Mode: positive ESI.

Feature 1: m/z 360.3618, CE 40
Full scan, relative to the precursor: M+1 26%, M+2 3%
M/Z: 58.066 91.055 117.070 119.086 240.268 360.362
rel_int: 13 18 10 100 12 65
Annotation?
Tentatively (4-ethylphenyl)methyl-dimethyl-tetradecylazanium, CCCCCCCCCCCCCC[N+](C)(C)Cc1ccc(CC)cc1 or a related isomer (C25H46N, [M]+). Likely class: Benzene and substituted derivatives. (p = 0.61). Retention 70 s.
Chance of each structure for C25H46N [M]+: (4-ethylphenyl)methyl-dimethyl-tetradecylazanium, CCCCCCCCCCCCCC[N+](C)(C)Cc1ccc(CC)cc1 (0.61); something else (0.39)
Annotated peaks: 58.066 = C3H8N+; 91.055 = C7H7+; 117.070 = C9H9+; 119.086 = C9H11+; 240.268 = C16H34N+; 360.362 = precursor

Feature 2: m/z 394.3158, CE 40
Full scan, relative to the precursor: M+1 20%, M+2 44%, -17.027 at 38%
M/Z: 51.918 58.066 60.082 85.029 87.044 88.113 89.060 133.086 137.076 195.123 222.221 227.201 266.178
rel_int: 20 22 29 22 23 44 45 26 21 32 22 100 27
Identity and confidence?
Tentative composition C20H44NO6+. (p = 0.71). Retention 70 s.
Annotated peaks: 85.029 = C4H5O2+; 87.044 = C4H7O2+; 89.060 = C4H9O2+; 133.086 = C6H13O3+; 195.123 = C8H19O5+

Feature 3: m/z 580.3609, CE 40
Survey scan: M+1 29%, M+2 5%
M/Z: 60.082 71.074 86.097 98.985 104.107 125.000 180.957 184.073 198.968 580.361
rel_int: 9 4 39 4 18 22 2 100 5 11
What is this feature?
C28H55NO9P+; most likely C28H54NO9P as [M+H]+. No structure assigned. Likely class: Glycerophospholipids. (p = 0.94). Retention 74 s.
Annotated peaks: 60.082 = C3H10N+; 86.097 = C5H12N+; 104.107 = C5H14NO+; 125.000 = C2H6O4P+; 184.073 = C5H15NO4P+; 580.361 = precursor

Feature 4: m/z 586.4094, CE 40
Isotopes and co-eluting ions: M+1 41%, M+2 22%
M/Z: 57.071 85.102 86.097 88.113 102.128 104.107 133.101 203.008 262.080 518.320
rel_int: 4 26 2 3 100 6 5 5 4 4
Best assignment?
Formula candidates: C35H56NO6+ 0.63. Assuming C35H56NO6+: fragment formulas: 133.101 C10H13+, 85.102 C6H13+, 57.071 C4H9+. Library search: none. Retention 75 s.

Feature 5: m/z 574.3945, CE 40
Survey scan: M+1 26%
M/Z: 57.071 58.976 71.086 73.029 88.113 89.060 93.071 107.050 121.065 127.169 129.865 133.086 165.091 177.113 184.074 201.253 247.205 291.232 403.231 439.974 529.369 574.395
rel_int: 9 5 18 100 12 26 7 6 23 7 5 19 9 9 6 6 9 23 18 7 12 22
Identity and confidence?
Tentatively CCCCCCCCCc1ccc(OCCOCCOCCOCCOCCOCCOCCC(=O)O)cc1 or a related isomer (C30H52O9, [M+NH4]+). (p = 0.52). Retention 71 s.
Chance of each structure for C30H52O9 [M+NH4]+: CCCCCCCCCc1ccc(OCCOCCOCCOCCOCCOCCOCCC(=O)O)cc1 (0.28); something else (0.72)
Annotated peaks: 57.071 = C4H9+; 71.086 = C5H11+; 73.029 = C3H5O2+; 89.060 = C4H9O2+; 93.071 = C7H9+; 107.050 = C7H7O+; 121.065 = C8H9O+; 133.086 = C6H13O3+; 165.091 = C10H13O2+; 177.113 = C8H17O4+; 247.205 = C17H27O+; 291.232 = C19H31O2+; 403.231 = C20H35O8+; 574.395 = precursor

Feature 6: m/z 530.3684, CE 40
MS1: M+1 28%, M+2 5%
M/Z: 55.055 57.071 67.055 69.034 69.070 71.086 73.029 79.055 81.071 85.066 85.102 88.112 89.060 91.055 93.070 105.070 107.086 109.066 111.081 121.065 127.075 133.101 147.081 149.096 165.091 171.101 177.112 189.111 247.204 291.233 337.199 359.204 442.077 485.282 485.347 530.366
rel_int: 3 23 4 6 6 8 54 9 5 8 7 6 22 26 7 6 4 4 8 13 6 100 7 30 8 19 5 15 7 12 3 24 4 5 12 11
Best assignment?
C28H52NO8+; most likely C28H48O8 as [M+NH4]+. No structure assigned. This scan alone may not settle the call. (p = 0.71). Retention 73 s.
Annotated peaks: 57.071 = C4H9+; 67.055 = C5H7+; 69.034 = C4H5O+; 69.070 = C5H9+; 71.086 = C5H11+; 73.029 = C3H5O2+; 79.055 = C6H7+; 81.071 = C6H9+; 85.066 = C5H9O+; 85.102 = C6H13+; 91.055 = C7H7+; 93.070 = C7H9+; 105.070 = C8H9+; 109.066 = C7H9O+; 111.081 = C7H11O+; 121.065 = C8H9O+; 127.075 = C7H11O2+; 133.101 = C10H13+; 147.081 = C10H11O+; 149.096 = C10H13O+; 165.091 = C10H13O2+; 291.233 = C19H31O2+; 485.347 = C27H49O7+ (loss of CH3NO); 530.366 = precursor

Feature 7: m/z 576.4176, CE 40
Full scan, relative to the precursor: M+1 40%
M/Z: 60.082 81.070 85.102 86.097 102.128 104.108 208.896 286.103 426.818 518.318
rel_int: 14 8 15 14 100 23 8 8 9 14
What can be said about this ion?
Low-mass fragments fit 104.108 C5H14NO+, 102.128 C6H16N+, 86.097 C5H12N+, 85.102 C6H13+, 81.070 C6H9+, 60.082 C3H10N+. Formula candidates: C41H54NO+ 0.19. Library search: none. Retention 74 s.

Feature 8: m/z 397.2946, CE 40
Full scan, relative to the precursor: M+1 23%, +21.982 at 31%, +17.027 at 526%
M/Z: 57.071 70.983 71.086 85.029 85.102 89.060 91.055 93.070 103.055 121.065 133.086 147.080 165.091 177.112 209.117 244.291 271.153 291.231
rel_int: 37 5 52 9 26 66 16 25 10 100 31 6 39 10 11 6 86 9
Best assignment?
Tentatively nonoxynol 4, CCCCCCCCCc1ccc(OCCOCCOCCOCCO)cc1 or a related isomer (C23H40O5, [M+H]+). (p = 0.51). Retention 71 s.
Chance of each structure for C23H40O5 [M+H]+: CCCCCCC(C)(C)c1ccc(OCCOCCOCCOCCO)cc1 (0.08); nonoxynol 4, CCCCCCCCCc1ccc(OCCOCCOCCOCCO)cc1 (0.07); something else (0.85)
Annotated peaks: 57.071 = C4H9+; 71.086 = C5H11+; 85.029 = C4H5O2+; 85.102 = C6H13+; 91.055 = C7H7+; 93.070 = C7H9+; 103.055 = C8H7+; 121.065 = C8H9O+; 147.080 = C10H11O+; 165.091 = C10H13O2+; 209.117 = C12H17O3+; 271.153 = C14H23O5+

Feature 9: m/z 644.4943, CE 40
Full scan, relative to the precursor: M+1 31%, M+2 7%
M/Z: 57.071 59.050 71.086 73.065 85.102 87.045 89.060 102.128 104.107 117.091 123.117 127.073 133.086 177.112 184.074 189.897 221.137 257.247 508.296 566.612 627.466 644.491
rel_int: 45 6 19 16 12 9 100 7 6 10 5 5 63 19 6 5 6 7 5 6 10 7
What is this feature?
Tentatively CCCCCCCCCCCCOCCOCCOCCOCCOCCOCCOCCOCCOCCOCCO or a related isomer (C32H66O11, [M+NH4]+). Likely class: Organooxygen compounds. (p = 0.52). Retention 73 s.
Chance of each structure for C32H66O11 [M+NH4]+: CCCCCCCCCCCCOCCOCCOCCOCCOCCOCCOCCOCCOCCOCCO (0.52); something else (0.48)
Annotated peaks: 57.071 = C4H9+; 59.050 = C3H7O+; 71.086 = C5H11+; 73.065 = C4H9O+; 85.102 = C6H13+; 87.045 = C4H7O2+; 89.060 = C4H9O2+; 117.091 = C6H13O2+; 123.117 = C9H15+; 133.086 = C6H13O3+; 177.112 = C8H17O4+; 257.247 = C16H33O2+; 627.466 = C32H67O11+ (loss of NH3); 644.491 = precursor

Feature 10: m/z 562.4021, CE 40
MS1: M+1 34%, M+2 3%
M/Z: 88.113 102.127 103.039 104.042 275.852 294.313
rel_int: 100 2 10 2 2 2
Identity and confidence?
Low-mass fragments fit 103.039 C4H7O3+, 88.113 C5H14N+. Formula candidates: C33H57NO4P+ 0.25. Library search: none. Retention 73 s.

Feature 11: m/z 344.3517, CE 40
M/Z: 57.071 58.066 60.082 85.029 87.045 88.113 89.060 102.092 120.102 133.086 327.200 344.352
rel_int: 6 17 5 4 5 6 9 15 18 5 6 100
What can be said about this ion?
Tentative composition C21H46NO2+. (p = 0.76) The spectrum may be mixed. Retention 71 s.
Annotated peaks: 57.071 = C4H9+; 58.066 = C3H8N+; 60.082 = C3H10N+; 87.045 = C4H7O2+; 88.113 = C5H14N+; 102.092 = C5H12NO+; 120.102 = C5H14NO2+; 344.352 = precursor

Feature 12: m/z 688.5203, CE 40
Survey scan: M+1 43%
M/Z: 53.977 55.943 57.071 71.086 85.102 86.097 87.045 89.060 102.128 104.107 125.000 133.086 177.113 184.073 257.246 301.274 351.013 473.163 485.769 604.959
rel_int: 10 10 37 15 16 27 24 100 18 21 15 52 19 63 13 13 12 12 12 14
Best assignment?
Low-mass fragments fit 104.107 C5H14NO+, 102.128 C6H16N+, 89.060 C4H9O2+, 87.045 C4H7O2+, 86.097 C5H12N+, 85.102 C6H13+, 71.086 C5H11+, 57.071 C4H9+. No confident formula. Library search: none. Retention 73 s.

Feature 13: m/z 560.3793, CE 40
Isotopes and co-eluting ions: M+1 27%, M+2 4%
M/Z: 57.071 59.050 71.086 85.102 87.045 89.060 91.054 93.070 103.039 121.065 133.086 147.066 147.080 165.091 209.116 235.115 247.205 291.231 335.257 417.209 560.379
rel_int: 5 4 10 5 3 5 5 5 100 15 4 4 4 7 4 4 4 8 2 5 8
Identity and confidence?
C29H54NO9+; most likely C29H50O9 as [M+NH4]+. No structure assigned. (p = 0.73). Retention 73 s.
Chance of each structure for C29H50O9 [M+NH4]+: CCCCCCCCCc1ccc(OCCOCCOCCOCCOCCOCCOCC(=O)O)cc1 (0.19); CCC(C)CCC(CC)c1ccc(OCCOCCOCCOCCOCCOCCOCC(=O)O)cc1 (0.06); something else (0.75)
Annotated peaks: 57.071 = C4H9+; 71.086 = C5H11+; 85.102 = C6H13+; 89.060 = C4H9O2+; 91.054 = C7H7+; 93.070 = C7H9+; 103.039 = C4H7O3+; 121.065 = C8H9O+; 165.091 = C10H13O2+; 247.205 = C17H27O+; 560.379 = precursor

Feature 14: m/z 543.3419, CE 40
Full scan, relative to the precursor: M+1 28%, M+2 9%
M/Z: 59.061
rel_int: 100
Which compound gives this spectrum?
Tentative composition C31H47N2O6+. This ion alone may not settle the call. (p = 0.90). Retention 75 s.
Annotated peaks: 59.061 = C2H7N2+

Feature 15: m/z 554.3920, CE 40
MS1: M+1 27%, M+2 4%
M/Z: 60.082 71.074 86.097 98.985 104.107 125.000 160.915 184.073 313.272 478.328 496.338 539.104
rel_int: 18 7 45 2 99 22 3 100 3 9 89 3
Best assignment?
C26H57N3O7P+; most likely C26H53N2O7P as [M+NH4]+. No structure assigned. (p = 0.72). Retention 75 s.
Annotated peaks: 60.082 = C3H10N+; 86.097 = C5H12N+; 104.107 = C5H14NO+; 125.000 = C2H6O4P+; 478.328 = C24H49NO6P+ (loss of C2H8N2O); 496.338 = C24H51NO7P+ (loss of C2H6N2)

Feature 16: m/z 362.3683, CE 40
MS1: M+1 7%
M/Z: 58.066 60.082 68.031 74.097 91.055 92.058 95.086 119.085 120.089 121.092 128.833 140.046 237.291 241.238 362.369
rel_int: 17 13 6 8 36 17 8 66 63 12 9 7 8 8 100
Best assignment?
Likely Cetalkonium, CCCCCCCCCCCCCCCC[N+](C)(C)Cc1ccccc1 or a close isomer (C25H46N, [M]+). The selected precursor is its M+2 isotope peak. (p = 0.70). Retention 74 s.

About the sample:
Sample origin: Mus musculus
Acquired on: Thermo Q Exactive Plus Orbitrap
Sample: genotype: Fgf21 floxed control (wild type); treatment: sham surgery (control); method: positive ion mode, reversed phase C18; time: 2 weeks post-surgery; material: heart; surgery: Sham
Study: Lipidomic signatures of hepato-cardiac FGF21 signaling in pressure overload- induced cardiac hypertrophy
